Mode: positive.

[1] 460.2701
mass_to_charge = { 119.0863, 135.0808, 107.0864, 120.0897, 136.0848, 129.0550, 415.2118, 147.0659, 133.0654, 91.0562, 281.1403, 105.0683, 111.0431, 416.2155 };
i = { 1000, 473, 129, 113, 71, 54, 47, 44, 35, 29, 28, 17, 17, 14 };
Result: Low-mass fragments fit 119.0863 C9H11+, 107.0864 C8H11+. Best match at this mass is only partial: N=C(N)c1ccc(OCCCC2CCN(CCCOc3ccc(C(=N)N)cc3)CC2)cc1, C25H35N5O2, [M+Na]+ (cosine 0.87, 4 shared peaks). It comes off at 379 s.

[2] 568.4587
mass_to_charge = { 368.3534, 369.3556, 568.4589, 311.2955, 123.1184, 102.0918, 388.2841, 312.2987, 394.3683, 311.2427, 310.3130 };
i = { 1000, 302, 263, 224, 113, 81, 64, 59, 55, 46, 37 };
ion = ["C23H46NO2+", "", "C33H62NO6+ (precursor)", "C20H39O2+", "C9H15+", "C5H12NO+", "", "", "C25H48NO2+ (C8H14O4 lost)", "", ""]
Result: C33H62NO6+; most likely C33H61NO6 as [M+H]+. No structure assigned. It comes off at 512 s.
Candidates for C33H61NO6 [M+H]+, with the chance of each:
- CCCCCCCCCCCCCCCCCC(=O)OCCN1C(C)(C)CC(OC(=O)CCC(=O)O)CC1(C)C (in silico), p=0.21
- not listed, p=0.79

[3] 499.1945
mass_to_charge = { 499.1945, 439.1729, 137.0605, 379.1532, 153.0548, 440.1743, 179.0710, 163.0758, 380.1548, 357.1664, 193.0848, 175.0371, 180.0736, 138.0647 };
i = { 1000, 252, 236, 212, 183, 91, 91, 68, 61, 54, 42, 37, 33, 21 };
ion = ["C25H32NaO9+ (precursor)", "C23H28NaO7+ (C2H4O2 lost)", "C8H9O2+", "", "C8H9O3+", "", "C10H11O3+", "C10H11O2+", "", "C19H26NaO5+ (C6H6O4 lost)", "C9H14NaO3+", "C8H8NaO3+", "", ""]
Result: [M+Na]+ of C25H32O9; best candidate, uncertain: COc1cc(CCC(CC(CCc2cc(O)c(O)c(OC)c2)OC(C)=O)OC(C)=O)ccc1O. Class: Diarylheptanoids. It comes off at 331 s.
Candidates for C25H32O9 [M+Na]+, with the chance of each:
- COc1cc(CCC(CC(CCc2cc(O)c(O)c(OC)c2)OC(C)=O)OC(C)=O)ccc1O, p=0.56
- not listed, p=0.44

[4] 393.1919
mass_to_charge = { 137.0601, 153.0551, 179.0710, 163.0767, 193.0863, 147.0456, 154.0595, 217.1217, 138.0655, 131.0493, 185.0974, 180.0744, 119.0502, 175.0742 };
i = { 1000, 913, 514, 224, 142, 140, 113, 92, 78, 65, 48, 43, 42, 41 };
ion = ["C8H9O2+", "C8H9O3+", "C10H11O3+", "C10H11O2+", "C11H13O3+", "C9H7O2+", "", "", "", "C9H7O+", "C13H13O+", "", "C8H7O+", ""]
Result: [M+H]+ of C21H28O7; best candidate, uncertain: COc1cc(CCC(O)CC(O)CCc2cc(O)c(O)c(OC)c2)ccc1O. Class: Diarylheptanoids. It comes off at 256 s.
Candidates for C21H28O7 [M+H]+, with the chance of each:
- COc1cc(CCC(O)CC(O)CCc2cc(O)c(O)c(OC)c2)ccc1O, p=0.56
- COc1ccc(CCC(O)CC(O)CCc2cc(O)c(O)c(OC)c2)cc1O, p=0.06
- not listed, p=0.38

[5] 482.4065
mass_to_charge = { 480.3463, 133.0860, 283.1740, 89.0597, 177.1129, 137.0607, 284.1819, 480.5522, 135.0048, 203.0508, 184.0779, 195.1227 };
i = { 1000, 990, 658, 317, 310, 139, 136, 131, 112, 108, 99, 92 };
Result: C25H56NO7+; most likely C25H52O7 as [M+NH4]+. No structure assigned. It comes off at 489 s.

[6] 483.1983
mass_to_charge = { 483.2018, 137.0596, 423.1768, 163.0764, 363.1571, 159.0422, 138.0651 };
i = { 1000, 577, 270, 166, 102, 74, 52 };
ion = ["C25H32NaO8+ (precursor)", "C8H9O2+", "C23H28NaO6+ (C2H4O2 lost)", "C10H11O2+", "C21H24NaO4+ (C4H8O4 lost)", "C8H8NaO2+", ""]
Result: [M+Na]+ of C25H32O8; best candidate, uncertain: Diacetoxy-1,7-bis-(4-hydroxy-3-methoxy-phenyl)heptane, COc1cc(CCC(CC(CCc2ccc(O)c(OC)c2)OC(C)=O)OC(C)=O)ccc1O. Class: Diarylheptanoids. It comes off at 359 s.
Candidates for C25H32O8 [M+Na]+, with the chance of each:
- Diacetoxy-1,7-bis-(4-hydroxy-3-methoxy-phenyl)heptane, COc1cc(CCC(CC(CCc2ccc(O)c(OC)c2)OC(C)=O)OC(C)=O)ccc1O, p=0.68
- not listed, p=0.32

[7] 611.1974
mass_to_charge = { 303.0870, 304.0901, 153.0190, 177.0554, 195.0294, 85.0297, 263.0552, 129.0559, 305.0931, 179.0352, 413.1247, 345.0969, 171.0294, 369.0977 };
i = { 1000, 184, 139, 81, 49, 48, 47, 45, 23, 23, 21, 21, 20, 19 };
ion = ["C16H15O6+", "", "C7H5O4+", "C10H9O3+", "C9H7O5+", "C4H5O2+", "C13H11O6+", "C6H9O3+", "", "", "", "", "", ""]
Result: Tentatively Hesperidin, COc1ccc(C2CC(=O)c3c(O)cc(OC4OC(COC5OC(C)C(O)C(O)C5O)C(O)C(O)C4O)cc3O2)cc1O or a related isomer (C28H34O15, [M+H]+). Class: Flavonoids. It comes off at 244 s.
Candidates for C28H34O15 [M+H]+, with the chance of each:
- Hesperidin, COc1ccc(C2CC(=O)c3c(O)cc(OC4OC(COC5OC(C)C(O)C(O)C5O)C(O)C(O)C4O)cc3O2)cc1O, p=0.52
- Neohesperidin, COc1ccc(C2CC(=O)c3c(O)cc(OC4OC(CO)C(O)C(O)C4OC4OC(C)C(O)C(O)C4O)cc3O2)cc1O, p=0.15
- not listed, p=0.33

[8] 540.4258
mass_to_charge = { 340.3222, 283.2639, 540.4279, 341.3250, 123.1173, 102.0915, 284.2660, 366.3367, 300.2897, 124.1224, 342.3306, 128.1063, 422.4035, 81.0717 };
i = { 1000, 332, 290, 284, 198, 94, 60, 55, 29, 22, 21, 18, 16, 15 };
ion = ["C21H42NO2+", "C18H35O2+", "C31H58NO6+ (precursor)", "", "C9H15+", "C5H12NO+", "", "C23H44NO2+ (C8H14O4 lost)", "", "", "", "", "", ""]
Result: C31H58NO6+; most likely C31H57NO6 as [M+H]+. No structure assigned. Class: Fatty Acyls. It comes off at 475 s.
Candidates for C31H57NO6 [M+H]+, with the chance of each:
- CCCCCCCCCCCCCCCC(=O)OCCN1C(C)(C)CC(OC(=O)CCC(=O)O)CC1(C)C (in silico), p=0.23
- not listed, p=0.77

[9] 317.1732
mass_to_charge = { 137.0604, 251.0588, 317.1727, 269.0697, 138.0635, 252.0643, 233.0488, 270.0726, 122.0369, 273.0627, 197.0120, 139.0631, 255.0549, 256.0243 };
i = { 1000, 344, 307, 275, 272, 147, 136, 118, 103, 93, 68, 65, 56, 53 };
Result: Likely calcium adduct ion: CaC11H30N2O4Na+. It comes off at 344 s.

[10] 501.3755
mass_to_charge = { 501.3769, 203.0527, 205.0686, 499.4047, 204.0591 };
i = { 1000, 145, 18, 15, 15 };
ion = ["C26H54NaO7+ (precursor)", "C6H12NaO6+", "C6H14NaO6+", "", ""]
Result: Ion formula probably C26H54NaO7+. This ion alone may not settle the call. It comes off at 511 s.

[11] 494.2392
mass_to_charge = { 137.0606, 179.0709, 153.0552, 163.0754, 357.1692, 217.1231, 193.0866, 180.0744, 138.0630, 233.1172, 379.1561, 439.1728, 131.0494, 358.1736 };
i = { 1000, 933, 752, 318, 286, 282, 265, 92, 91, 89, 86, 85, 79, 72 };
ion = ["C8H9O2+", "C10H11O3+", "C8H9O3+", "C10H11O2+", "C21H25O5+ (C4H11NO4 lost)", "C14H17O2+", "C11H13O3+", "", "", "C14H17O3+", "C23H23O5+ (C2H13NO4 lost)", "", "C9H7O+", ""]
Result: Tentatively COc1cc(CCC(CC(CCc2cc(O)c(O)c(OC)c2)OC(C)=O)OC(C)=O)ccc1O or a related isomer (C25H32O9, [M+NH4]+). Class: Diarylheptanoids. It comes off at 331 s.
Candidates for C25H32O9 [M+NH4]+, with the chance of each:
- COc1cc(CCC(CC(CCc2cc(O)c(O)c(OC)c2)OC(C)=O)OC(C)=O)ccc1O, p=0.39
- not listed, p=0.61

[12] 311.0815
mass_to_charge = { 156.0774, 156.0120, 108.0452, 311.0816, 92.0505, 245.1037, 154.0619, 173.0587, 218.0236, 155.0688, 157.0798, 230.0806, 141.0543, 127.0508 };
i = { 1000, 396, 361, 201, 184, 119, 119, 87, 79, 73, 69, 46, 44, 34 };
ion = ["C6H10N3O2+ (piece *Nc1cc(OC)nc(OC)n1)", "C6H6NO2S+ (piece *S(=O)(=O)c1ccc(N)cc1)", "C6H6NO+", "C12H15N4O4S+ (precursor)", "C6H6N+ (piece *c1ccc(N)cc1)", "C12H13N4O2+ (H2O2S lost)", "C6H8N3O2+ (piece *Nc1cc(OC)nc(OC)n1)", "", "C6H8N3O4S+ (piece *S(=O)(=O)Nc1cc(OC)nc(OC)n1)", "", "", "", "C7H9O3+ (C5H6N4OS lost)", ""]
Result: [M+H]+ of C12H14N4O4S, probably Sulfadimethoxine, COc1cc(NS(=O)(=O)c2ccc(N)cc2)nc(OC)n1. Class: Benzene and substituted derivatives. It comes off at 262 s.
Candidates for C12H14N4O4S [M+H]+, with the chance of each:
- Sulfadimethoxine, COc1cc(NS(=O)(=O)c2ccc(N)cc2)nc(OC)n1, p=0.79
- sulphamoprine, COc1cc(OC)nc(NS(=O)(=O)c2ccc(N)cc2)n1, p=0.09
- Sulfadoxine, COc1ncnc(NS(=O)(=O)c2ccc(N)cc2)c1OC, p=0.05
- not listed, p=0.07

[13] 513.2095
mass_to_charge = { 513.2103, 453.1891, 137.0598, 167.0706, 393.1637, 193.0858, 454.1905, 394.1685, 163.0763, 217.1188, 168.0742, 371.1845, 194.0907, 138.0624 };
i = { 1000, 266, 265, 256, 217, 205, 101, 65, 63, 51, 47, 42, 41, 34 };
ion = ["C26H34NaO9+ (precursor)", "C24H30NaO7+ (C2H4O2 lost)", "C8H9O2+", "C9H11O3+", "", "C11H13O3+", "", "", "C10H11O2+", "", "", "", "", ""]
Result: [M+Na]+ of C26H34O9; best candidate, uncertain: COc1cc(CCC(CC(CCc2cc(OC)c(O)c(OC)c2)OC(C)=O)OC(C)=O)ccc1O. Class: Diarylheptanoids. It comes off at 354 s.
Candidates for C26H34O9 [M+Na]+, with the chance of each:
- COc1cc(CCC(CC(CCc2cc(OC)c(O)c(OC)c2)OC(C)=O)OC(C)=O)ccc1O, p=0.66
- not listed, p=0.34

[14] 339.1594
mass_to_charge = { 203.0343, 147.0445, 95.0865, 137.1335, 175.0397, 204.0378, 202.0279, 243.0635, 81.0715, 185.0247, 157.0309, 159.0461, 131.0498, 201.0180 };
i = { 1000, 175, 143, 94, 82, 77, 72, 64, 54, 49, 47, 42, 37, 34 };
ion = ["C11H7O4+ (C10H16 lost)", "C9H7O2+ (C12H16O2 lost)", "C7H11+", "C10H17+", "C10H7O3+ (C11H16O lost)", "", "", "", "", "", "", "", "", ""]
Result: [M+H]+ of C21H22O4; probably 8-geranyloxypsoralen, CC(C)=CCCC(C)=CCOc1c2occc2cc2ccc(=O)oc12 or a near isomer. Class: Coumarins and derivatives. It comes off at 460 s.
Candidates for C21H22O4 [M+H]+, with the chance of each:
- 8-geranyloxypsoralen, CC(C)=CCCC(C)=CCOc1c2occc2cc2ccc(=O)oc12, p=0.26
- CC1=C(COc2c3occc3cc3ccc(=O)oc23)CC(C)(C)CC1, p=0.08
- not listed, p=0.66

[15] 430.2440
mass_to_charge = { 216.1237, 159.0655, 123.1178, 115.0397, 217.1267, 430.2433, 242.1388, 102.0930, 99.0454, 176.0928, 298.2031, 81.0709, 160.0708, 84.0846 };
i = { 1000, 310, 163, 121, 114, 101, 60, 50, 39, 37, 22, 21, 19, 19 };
ion = ["C10H18NO4+", "C7H11O4+ (piece *CCOC(=O)CCC(=O)OC)", "C9H15+", "C5H7O3+ (piece *C(=O)CCC(=O)OC)", "", "C21H36NO8+ (precursor)", "C12H20NO4+ (C9H16O4 lost)", "", "", "", "", "", "", ""]
Result: [M+H]+ of C21H35NO8, probably COC(=O)CCC(=O)OCCN1C(C)(C)CC(OC(=O)CCC(=O)OC)CC1(C)C. Class: Carboxylic acids and derivatives. It comes off at 234 s.
Candidates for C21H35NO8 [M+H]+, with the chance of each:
- COC(=O)CCC(=O)OCCN1C(C)(C)CC(OC(=O)CCC(=O)OC)CC1(C)C, p=0.78
- not listed, p=0.22

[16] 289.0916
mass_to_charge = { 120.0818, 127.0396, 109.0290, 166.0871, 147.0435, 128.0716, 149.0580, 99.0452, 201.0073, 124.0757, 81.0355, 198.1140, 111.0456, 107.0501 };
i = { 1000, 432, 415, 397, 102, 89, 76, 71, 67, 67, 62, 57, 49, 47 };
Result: Losses from the precursor: C6H10O5 to 127.0396, C6H12O6 to 109.0290. Low-mass fragments fit 128.0716 C6H10NO2+, 99.0452 C5H7O2+. It comes off at 35 s.

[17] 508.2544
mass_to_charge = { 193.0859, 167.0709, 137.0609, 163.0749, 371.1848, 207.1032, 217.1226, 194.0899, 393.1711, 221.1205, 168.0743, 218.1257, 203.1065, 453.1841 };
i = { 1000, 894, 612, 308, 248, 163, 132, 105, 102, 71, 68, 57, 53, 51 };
ion = ["C11H13O3+", "C9H11O3+", "C8H9O2+", "", "C22H27O5+ (C4H11NO4 lost)", "C12H15O3+", "C14H17O2+", "", "C24H25O5+ (C2H13NO4 lost)", "", "", "", "C13H15O2+", ""]
Result: [M+NH4]+ of C26H34O9; best candidate, uncertain: COc1cc(CCC(CC(CCc2cc(OC)c(O)c(OC)c2)OC(C)=O)OC(C)=O)ccc1O. Class: Diarylheptanoids. It comes off at 354 s.
Candidates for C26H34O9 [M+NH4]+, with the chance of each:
- COc1cc(CCC(CC(CCc2cc(OC)c(O)c(OC)c2)OC(C)=O)OC(C)=O)ccc1O, p=0.55
- not listed, p=0.45

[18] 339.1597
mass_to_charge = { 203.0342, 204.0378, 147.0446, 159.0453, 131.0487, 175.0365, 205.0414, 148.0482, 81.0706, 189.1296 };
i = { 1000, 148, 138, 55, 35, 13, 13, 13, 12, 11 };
ion = ["C11H7O4+ (piece *Oc1c2ccoc2cc2oc(=O)ccc12)", "", "C9H7O2+ (C12H16O2 lost)", "C10H7O2+ (C11H16O2 lost)", "", "", "", "", "", ""]
Result: [M+H]+ of C21H22O4, probably Bergamottin, CC(C)=CCCC(C)=CCOc1c2ccoc2cc2oc(=O)ccc12. It comes off at 482 s.
Candidates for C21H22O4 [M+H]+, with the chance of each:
- Bergamottin, CC(C)=CCCC(C)=CCOc1c2ccoc2cc2oc(=O)ccc12, p=0.72
- not listed, p=0.28

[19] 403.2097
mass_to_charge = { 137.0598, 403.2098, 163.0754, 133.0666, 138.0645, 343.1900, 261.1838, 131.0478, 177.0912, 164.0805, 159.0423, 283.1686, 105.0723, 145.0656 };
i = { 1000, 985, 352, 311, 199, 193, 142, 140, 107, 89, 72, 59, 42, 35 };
ion = ["C8H9O2+", "C21H32NaO6+ (precursor)", "C10H11O2+", "", "", "C19H28NaO4+ (C2H4O2 lost)", "C15H26NaO2+ (C6H6O4 lost)", "C7H8NaO+", "C11H13O2+", "", "C8H8NaO2+", "", "", ""]
Result: [M+Na]+ of C21H32O6; probably Diacetoxy-6-gingerdiol, CCCCCC(CC(CCc1ccc(O)c(OC)c1)OC(C)=O)OC(C)=O or a near isomer. Class: Fatty Acyls. It comes off at 424 s.
Candidates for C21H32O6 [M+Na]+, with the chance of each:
- Diacetoxy-6-gingerdiol, CCCCCC(CC(CCc1ccc(O)c(OC)c1)OC(C)=O)OC(C)=O, p=0.76
- not listed, p=0.24

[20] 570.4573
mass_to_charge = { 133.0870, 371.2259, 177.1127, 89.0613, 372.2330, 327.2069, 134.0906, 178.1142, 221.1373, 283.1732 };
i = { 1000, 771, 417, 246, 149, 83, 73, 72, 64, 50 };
ion = ["C6H13O3+", "", "C8H17O4+", "", "", "", "", "", "", ""]
Result: C29H64NO9+; most likely C29H60O9 as [M+NH4]+. No structure assigned. Class: Organooxygen compounds. This scan alone may not settle the call. It comes off at 487 s.
Candidates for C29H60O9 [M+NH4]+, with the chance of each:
- CCCCCCCCCCCC(C)OCCOCCOCCOCCOCCOCCOCCOCCO, p=0.21
- CCCCCCCCCCCCCOCCOCCOCCOCCOCCOCCOCCOCCO, p=0.11
- CCCCCCCCCCC(CC)OCCOCCOCCOCCOCCOCCOCCOCCO (in silico), p=0.03
- CCCCCCC(CCCCCC)OCCOCCOCCOCCOCCOCCOCCOCCO (in silico), p=0.03
- not listed, p=0.62

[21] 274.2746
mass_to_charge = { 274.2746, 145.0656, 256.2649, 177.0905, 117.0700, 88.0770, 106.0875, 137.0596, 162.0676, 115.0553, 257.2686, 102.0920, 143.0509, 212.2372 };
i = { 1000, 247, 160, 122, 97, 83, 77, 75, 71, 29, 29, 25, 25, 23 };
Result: Ion formula C16H36NO2+; adduct and structure open. It comes off at 347 s.

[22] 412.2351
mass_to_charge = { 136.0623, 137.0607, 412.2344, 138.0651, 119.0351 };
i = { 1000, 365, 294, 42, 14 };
ion = ["C5H6N5+", "C8H9O2+", "C22H30N5O3+ (precursor)", "", ""]
Result: [M+H]+ of C22H29N5O3; best candidate, uncertain: CCCCCC(CC(=O)CCc1ccc(O)c(OC)c1)n1cnc2c(N)ncnc21. Class: Imidazopyrimidines. It comes off at 301 s.
Candidates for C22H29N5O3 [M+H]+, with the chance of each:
- CCCCCC(CC(=O)CCc1ccc(O)c(OC)c1)n1cnc2c(N)ncnc21, p=0.65
- not listed, p=0.35

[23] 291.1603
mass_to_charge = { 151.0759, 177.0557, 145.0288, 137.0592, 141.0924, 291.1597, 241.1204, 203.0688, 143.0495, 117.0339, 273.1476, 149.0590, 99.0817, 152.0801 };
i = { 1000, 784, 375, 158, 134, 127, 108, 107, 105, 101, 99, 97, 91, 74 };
ion = ["C9H11O2+ (C8H12O2 lost)", "C10H9O3+ (C7H14O lost)", "C9H5O2+ (C8H18O2 lost)", "", "C8H13O2+ (C9H10O2 lost)", "C17H23O4+ (precursor)", "", "", "C10H7O+ (C7H16O3 lost)", "C8H5O+ (C9H18O3 lost)", "", "", "C6H11O+ (C11H12O3 lost)", ""]
Result: [M+H]+ of C17H22O4; best candidate, uncertain: [6]-Dehydrogingerdione, CCCCCC(=O)CC(=O)C=Cc1ccc(O)c(OC)c1. It comes off at 431 s.
Candidates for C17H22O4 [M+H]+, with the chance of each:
- [6]-Dehydrogingerdione, CCCCCC(=O)CC(=O)C=Cc1ccc(O)c(OC)c1, p=0.65
- not listed, p=0.35

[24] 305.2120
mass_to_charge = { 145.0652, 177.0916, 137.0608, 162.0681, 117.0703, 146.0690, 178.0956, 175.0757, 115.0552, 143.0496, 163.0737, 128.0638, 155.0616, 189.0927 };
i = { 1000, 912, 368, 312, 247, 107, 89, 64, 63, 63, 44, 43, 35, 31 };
ion = ["C10H9O+ (C9H20O2 lost)", "C11H13O2+ (C8H16O lost)", "C8H9O2+ (piece *Cc1ccc(O)c(OC)c1)", "C10H10O2+•", "C9H9+ (C10H20O3 lost)", "", "", "C11H11O2+ (C8H18O lost)", "C9H7+ (C10H22O3 lost)", "C10H7O+ (C9H22O2 lost)", "", "", "", ""]
Result: [M+H-H2O]+ of C19H30O4, probably 8-Gingerol, CCCCCCCC(O)CC(=O)CCc1ccc(O)c(OC)c1. Class: Phenols. It comes off at 395 s.
Candidates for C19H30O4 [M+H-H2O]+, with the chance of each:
- 8-Gingerol, CCCCCCCC(O)CC(=O)CCc1ccc(O)c(OC)c1, p=0.73
- not listed, p=0.27

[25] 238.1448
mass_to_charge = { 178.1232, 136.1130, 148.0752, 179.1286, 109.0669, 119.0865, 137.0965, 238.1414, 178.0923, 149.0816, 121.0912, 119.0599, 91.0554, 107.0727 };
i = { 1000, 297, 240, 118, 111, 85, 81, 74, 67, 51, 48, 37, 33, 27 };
ion = ["C11H16NO+ (C2H4O2 lost)", "C9H14N+ (C4H6O3 lost)", "", "", "", "C9H11+ (C4H9NO3 lost)", "C9H13O+ (C4H7NO2 lost)", "", "", "", "", "", "", ""]
Result: C13H20NO3+; most likely C13H19NO3 as [M+H]+. No structure assigned. It comes off at 326 s.

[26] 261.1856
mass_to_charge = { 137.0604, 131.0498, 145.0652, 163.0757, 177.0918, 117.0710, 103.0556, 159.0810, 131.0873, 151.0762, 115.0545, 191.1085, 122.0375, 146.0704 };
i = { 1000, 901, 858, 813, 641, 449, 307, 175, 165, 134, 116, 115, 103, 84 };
ion = ["C8H9O2+ (C9H16 lost)", "C9H7O+ (C8H18O lost)", "C10H9O+ (C7H16O lost)", "C10H11O2+ (C7H14 lost)", "C11H13O2+ (C6H12 lost)", "C9H9+ (C8H16O2 lost)", "C8H7+ (C9H18O2 lost)", "C11H11O+ (C6H14O lost)", "", "C9H11O2+ (C8H14 lost)", "C9H7+ (C8H18O2 lost)", "C12H15O2+ (C5H10 lost)", "C7H6O2+•", ""]
Result: [M+H-H2O]+ of C17H26O3; best candidate, uncertain: Paradol, CCCCCCCC(=O)CCc1ccc(O)c(OC)c1. Class: Phenols. It comes off at 329 s.
Candidates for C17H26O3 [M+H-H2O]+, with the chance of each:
- Paradol, CCCCCCCC(=O)CCc1ccc(O)c(OC)c1, p=0.67
- not listed, p=0.33

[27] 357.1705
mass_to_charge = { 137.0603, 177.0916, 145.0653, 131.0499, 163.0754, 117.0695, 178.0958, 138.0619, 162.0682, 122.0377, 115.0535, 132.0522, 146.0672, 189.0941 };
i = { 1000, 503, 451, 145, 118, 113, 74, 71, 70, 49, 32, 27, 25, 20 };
ion = ["C8H9O2+ (piece *Cc1ccc(O)c(OC)c1)", "C11H13O2+ (C10H12O3 lost)", "C10H9O+", "C9H7O+", "C10H11O2+ (C11H14O3 lost)", "C9H9+", "", "", "", "", "", "", "", ""]
Result: [M+H-H2O]+ of C21H26O6, probably Hexahydrocurcumin, COc1cc(CCC(=O)CC(O)CCc2ccc(O)c(OC)c2)ccc1O. Class: Diarylheptanoids. It comes off at 290 s.
Candidates, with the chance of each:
- Hexahydrocurcumin, COc1cc(CCC(=O)CC(O)CCc2ccc(O)c(OC)c2)ccc1O as [M+H-H2O]+, p=0.72
- Gingerenone A, COc1cc(CCC=CC(=O)CCc2ccc(O)c(OC)c2)ccc1O as [M+H]+, p=0.04
- not listed, p=0.24

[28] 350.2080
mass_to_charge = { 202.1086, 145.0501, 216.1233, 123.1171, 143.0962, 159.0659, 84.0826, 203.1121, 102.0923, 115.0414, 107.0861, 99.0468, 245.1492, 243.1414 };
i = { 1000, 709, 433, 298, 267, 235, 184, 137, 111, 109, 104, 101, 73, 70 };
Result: Low-mass fragments fit 123.1171 C9H15+, 107.0861 C8H11+, 102.0923 C5H12NO+. Formula candidates: C18H28N3O4+ 0.33. It comes off at 223 s.

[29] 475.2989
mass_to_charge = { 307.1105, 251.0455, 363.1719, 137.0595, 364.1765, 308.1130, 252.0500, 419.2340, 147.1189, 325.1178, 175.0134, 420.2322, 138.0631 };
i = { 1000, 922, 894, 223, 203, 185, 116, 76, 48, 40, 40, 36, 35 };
ion = ["C16H20O4P+ (C12H24 lost)", "", "C20H28O4P+ (C8H16 lost)", "", "", "", "", "C24H36O4P+ (C4H8 lost)", "", "", "", "", ""]
Result: C28H44O4P+; most likely C28H43O4P as [M+H]+. No structure assigned. Class: Organic phosphoric acids and derivatives. It comes off at 498 s.
Candidates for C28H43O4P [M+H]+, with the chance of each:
- bis(2,4-ditert-butylphenyl) hydrogen phosphate, CC(C)(C)c1ccc(OP(=O)(O)Oc2ccc(C(C)(C)C)cc2C(C)(C)C)c(C(C)(C)C)c1, p=0.30
- bis(2,6-ditert-butylphenyl) hydrogen phosphate, CC(C)(C)c1cccc(C(C)(C)C)c1OP(=O)(O)Oc1c(C(C)(C)C)cccc1C(C)(C)C, p=0.07
- CC(C)(C)CC(C)(C)c1ccc(OP(=O)(O)Oc2ccc(C(C)(C)CC(C)(C)C)cc2)cc1, p=0.04
- bis(3,5-ditert-butylphenyl) hydrogen phosphate, CC(C)(C)c1cc(OP(=O)(O)Oc2cc(C(C)(C)C)cc(C(C)(C)C)c2)cc(C(C)(C)C)c1, p=0.03
- not listed, p=0.56

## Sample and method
Source given for the study: food metagenome
Acquired on: maXis
Material: Tea_leaf_presweetened_with_sugar
Method: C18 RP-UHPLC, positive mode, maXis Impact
Extract: ethanol
Study: GFOP - Food - Plate8 normalLQ
Keywords: Global FoodOmics, GFOP, food, beverage, liquid, metabolome
